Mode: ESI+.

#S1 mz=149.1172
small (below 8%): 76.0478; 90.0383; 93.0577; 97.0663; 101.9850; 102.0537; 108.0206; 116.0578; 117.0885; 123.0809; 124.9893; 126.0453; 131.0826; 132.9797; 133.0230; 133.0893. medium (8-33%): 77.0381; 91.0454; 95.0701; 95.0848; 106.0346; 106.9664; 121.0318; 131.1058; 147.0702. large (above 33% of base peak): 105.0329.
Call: Ion formula probably C7H17O3+. It comes off at 2.8 min.

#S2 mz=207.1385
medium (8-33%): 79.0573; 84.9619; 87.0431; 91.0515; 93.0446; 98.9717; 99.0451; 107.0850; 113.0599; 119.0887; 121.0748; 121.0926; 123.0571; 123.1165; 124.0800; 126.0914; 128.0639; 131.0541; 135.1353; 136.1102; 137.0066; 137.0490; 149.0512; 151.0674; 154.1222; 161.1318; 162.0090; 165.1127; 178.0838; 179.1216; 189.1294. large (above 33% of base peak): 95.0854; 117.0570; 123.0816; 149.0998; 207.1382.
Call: Ion formula probably C13H19O2+. Much of the strong signal is not assigned to this ion. It comes off at 2.8 min.

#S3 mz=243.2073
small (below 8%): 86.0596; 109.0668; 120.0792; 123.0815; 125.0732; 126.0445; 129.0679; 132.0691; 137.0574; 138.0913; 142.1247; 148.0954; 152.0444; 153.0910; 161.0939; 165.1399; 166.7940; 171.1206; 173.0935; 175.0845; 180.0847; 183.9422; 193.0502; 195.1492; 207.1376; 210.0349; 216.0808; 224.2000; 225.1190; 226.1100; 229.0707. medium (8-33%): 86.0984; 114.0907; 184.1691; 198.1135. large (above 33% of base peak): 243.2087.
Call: Small ions: 86.0596 C4H8NO+. No formula scored well. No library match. It comes off at 2.8 min.

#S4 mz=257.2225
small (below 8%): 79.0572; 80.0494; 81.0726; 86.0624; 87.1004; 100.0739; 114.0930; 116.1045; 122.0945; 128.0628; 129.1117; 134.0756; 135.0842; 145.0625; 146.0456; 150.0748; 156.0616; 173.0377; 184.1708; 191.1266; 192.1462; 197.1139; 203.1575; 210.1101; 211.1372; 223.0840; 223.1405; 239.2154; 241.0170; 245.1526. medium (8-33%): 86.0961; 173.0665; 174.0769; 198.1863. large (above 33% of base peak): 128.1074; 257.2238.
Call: Small ions: 128.1074 C7H14NO+, 86.0961 C5H12N+. Commonly read as 86.0961 (leucine or isoleucine immonium), though other structures fit. No formula scored well. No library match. It comes off at 2.9 min.

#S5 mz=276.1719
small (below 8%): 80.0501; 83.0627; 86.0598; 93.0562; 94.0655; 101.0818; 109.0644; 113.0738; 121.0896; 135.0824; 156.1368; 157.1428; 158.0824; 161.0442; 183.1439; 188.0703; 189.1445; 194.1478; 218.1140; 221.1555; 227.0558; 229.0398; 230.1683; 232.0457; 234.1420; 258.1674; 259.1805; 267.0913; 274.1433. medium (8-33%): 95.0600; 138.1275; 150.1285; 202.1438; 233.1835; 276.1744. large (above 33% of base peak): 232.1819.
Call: Ion formula probably C15H22N3O2+. A better scan would help confirm this. It comes off at 3.0 min.

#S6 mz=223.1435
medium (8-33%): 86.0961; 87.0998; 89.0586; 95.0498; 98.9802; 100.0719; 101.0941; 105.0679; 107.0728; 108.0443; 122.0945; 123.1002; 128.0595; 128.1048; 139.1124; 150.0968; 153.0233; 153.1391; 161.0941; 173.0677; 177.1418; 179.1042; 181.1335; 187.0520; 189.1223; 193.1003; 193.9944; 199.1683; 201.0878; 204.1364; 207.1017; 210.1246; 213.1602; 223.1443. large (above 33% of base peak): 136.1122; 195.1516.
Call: Ion formula C12H19N2O2+; adduct and structure open. A better scan would help confirm this. It comes off at 3.1 min.

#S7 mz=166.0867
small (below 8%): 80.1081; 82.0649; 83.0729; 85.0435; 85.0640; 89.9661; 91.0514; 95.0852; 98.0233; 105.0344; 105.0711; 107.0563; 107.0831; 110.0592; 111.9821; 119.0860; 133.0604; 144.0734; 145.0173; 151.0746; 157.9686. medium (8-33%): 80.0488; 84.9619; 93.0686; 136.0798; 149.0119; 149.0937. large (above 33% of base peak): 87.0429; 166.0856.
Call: Small ions: 119.0860 C9H11+, 98.0233 C4H4NO2+, 95.0852 C7H11+, 82.0649 C5H8N+. No formula scored well. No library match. It comes off at 3.1 min.

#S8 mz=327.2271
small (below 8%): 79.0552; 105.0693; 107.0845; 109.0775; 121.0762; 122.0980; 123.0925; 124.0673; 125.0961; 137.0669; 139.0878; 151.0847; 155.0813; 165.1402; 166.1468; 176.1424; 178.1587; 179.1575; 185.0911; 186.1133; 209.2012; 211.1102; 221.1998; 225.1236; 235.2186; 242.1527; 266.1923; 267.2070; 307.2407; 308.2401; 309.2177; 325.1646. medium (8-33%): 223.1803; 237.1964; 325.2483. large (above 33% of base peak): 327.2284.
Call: Small ions: 155.0813 C7H11N2O2+, 125.0961 C8H13O+, 121.0762 C7H9N2+, 105.0693 C8H9+. No formula scored well. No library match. It comes off at 3.1 min.

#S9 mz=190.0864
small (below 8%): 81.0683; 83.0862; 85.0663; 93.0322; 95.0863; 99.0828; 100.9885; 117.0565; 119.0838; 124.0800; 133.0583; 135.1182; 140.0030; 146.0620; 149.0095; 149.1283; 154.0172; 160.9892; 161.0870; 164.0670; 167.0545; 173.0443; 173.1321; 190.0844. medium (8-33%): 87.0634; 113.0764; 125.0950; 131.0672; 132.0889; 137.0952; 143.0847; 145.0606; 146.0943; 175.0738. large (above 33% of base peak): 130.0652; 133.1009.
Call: Likely formula C11H11NO2 ([M+H]+, ion C11H12NO2+). It comes off at 3.3 min.

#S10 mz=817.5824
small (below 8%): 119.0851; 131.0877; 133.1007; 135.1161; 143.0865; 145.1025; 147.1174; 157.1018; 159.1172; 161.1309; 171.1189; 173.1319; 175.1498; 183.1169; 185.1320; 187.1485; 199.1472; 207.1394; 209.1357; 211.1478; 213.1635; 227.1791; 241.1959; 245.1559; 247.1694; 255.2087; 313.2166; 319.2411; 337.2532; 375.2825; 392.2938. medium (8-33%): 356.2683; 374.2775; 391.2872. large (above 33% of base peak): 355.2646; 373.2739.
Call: Ion formula C48H81O10+; adduct and structure open. It comes off at 3.5 min.

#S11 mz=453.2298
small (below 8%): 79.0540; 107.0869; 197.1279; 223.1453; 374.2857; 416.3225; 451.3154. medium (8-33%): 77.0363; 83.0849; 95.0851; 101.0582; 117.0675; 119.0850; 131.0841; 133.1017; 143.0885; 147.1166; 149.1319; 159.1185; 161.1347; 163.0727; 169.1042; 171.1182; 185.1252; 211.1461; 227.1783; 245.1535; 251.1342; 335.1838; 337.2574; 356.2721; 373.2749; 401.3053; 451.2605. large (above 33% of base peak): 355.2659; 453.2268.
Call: Small ions: 149.1319 C11H17+, 147.1166 C11H15+, 119.0850 C9H11+, 95.0851 C7H11+, 79.0540 C6H7+. No formula scored well. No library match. It comes off at 3.5 min.

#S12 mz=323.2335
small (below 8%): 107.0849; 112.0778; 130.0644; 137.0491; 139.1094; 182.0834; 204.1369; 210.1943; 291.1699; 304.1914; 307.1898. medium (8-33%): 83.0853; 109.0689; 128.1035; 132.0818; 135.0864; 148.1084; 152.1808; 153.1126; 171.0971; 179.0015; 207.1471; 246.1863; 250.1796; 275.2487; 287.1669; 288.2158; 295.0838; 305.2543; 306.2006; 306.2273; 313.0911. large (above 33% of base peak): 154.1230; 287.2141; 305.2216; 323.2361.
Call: Likely formula C18H30N2O3 ([M+H]+, ion C18H31N2O3+). It comes off at 3.8 min.

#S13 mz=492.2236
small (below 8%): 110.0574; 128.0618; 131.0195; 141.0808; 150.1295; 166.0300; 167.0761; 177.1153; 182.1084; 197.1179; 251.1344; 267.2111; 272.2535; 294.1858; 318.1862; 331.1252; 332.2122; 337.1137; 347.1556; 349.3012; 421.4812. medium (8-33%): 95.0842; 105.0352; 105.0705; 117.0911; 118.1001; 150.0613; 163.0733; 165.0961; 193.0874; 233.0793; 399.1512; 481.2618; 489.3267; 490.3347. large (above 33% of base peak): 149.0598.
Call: Likely formula C25H30O9 ([M+NH4]+, ion C25H34NO9+). A better scan would help confirm this. (p = 0.86). It comes off at 4.4 min.
Peak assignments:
  m/z 105.0705 C8H9+
  m/z 117.0911 C6H13O2+
  m/z 149.0598 C9H9O2+
  m/z 197.1179 C11H17O3+
  m/z 267.2111 C20H27+
  m/z 294.1858 C20H24NO+
  m/z 318.1862 C22H24NO+
  m/z 399.1512 C18H25NO9+•

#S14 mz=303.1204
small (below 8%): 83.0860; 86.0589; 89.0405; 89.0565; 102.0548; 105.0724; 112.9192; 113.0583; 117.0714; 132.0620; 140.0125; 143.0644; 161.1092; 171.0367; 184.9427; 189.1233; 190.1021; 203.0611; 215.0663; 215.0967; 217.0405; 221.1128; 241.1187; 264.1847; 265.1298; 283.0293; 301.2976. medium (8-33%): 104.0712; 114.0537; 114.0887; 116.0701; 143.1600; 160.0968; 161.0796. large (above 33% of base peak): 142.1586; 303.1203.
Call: Small ions: 160.0968 C7H14NO3+, 142.1586 C9H20N+, 116.0701 C5H10NO2+, 83.0860 C6H11+. No formula scored well. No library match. It comes off at 4.5 min.

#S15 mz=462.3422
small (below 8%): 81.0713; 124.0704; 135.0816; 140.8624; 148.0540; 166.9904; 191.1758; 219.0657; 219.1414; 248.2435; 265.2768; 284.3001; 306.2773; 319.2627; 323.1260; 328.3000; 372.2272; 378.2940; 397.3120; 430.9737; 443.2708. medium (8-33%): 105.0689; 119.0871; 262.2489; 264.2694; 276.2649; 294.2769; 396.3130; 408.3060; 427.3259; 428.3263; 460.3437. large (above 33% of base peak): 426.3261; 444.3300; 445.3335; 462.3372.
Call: Ion formula probably C24H48NO7+. It comes off at 4.5 min.

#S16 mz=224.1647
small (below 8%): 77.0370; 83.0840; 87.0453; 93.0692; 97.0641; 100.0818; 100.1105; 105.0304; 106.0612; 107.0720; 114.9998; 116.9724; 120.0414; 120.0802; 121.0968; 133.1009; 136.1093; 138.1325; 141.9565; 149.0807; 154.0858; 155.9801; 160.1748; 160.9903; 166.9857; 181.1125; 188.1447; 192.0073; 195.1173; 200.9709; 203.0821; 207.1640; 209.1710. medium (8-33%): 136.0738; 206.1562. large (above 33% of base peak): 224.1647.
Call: Ion formula probably C13H22NO2+. It comes off at 4.5 min.

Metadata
Species: Homo sapiens
Mass spectrometer: maXis
Preparation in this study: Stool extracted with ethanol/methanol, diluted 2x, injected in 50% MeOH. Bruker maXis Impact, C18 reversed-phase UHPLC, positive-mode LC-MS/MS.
Treatment: antibiotic use within <6 months
Clinical group: vaginal birth
Material: stool
Extract: 90% EtOH
Title: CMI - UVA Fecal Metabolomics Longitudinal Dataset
Keywords: CMI, GNPS, Fecal, Metabolomics
